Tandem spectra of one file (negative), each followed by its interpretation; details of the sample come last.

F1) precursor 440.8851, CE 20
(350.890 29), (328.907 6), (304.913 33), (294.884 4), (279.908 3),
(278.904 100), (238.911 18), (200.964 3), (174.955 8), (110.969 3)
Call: Likely inorganic or metal-containing ion.

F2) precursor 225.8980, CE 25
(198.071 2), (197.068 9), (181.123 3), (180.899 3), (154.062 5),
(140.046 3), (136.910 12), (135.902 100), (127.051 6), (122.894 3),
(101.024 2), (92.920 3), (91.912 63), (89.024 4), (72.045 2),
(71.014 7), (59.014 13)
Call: Likely inorganic or metal-containing ion.

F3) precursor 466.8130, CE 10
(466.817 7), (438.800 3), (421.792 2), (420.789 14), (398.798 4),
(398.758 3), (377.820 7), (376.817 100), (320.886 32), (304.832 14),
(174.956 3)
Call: Likely inorganic or metal-containing ion.

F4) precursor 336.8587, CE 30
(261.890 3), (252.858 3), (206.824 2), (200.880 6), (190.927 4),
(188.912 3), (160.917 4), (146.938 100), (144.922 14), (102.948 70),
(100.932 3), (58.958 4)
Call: Likely inorganic or metal-containing ion.

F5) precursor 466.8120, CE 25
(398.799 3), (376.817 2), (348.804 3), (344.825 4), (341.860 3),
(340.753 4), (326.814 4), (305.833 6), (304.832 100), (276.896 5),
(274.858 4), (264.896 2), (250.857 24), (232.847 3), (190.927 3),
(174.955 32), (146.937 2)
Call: Likely inorganic or metal-containing ion.

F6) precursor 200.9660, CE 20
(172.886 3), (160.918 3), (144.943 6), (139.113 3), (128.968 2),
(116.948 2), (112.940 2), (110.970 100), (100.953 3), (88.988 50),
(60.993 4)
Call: Likely inorganic or metal-containing ion.

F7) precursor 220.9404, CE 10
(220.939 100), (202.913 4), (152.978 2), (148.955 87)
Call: Likely inorganic or metal-containing ion.

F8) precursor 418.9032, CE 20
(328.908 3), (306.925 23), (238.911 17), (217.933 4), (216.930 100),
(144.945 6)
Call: Likely inorganic or metal-containing ion.

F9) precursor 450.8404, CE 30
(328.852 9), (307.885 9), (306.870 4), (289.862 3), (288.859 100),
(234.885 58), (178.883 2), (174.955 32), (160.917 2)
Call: Likely inorganic or metal-containing ion.

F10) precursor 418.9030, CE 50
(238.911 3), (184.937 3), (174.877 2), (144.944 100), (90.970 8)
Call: Likely inorganic or metal-containing ion.

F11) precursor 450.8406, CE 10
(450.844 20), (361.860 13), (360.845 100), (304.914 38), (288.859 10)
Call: Likely inorganic or metal-containing ion.

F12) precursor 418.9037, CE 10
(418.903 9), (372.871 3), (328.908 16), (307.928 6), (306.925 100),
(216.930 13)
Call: Likely inorganic or metal-containing ion.

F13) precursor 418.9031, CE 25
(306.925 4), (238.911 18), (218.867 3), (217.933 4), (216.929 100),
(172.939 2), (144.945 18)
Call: Likely inorganic or metal-containing ion.

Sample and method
Study organism: Homo sapiens
Title: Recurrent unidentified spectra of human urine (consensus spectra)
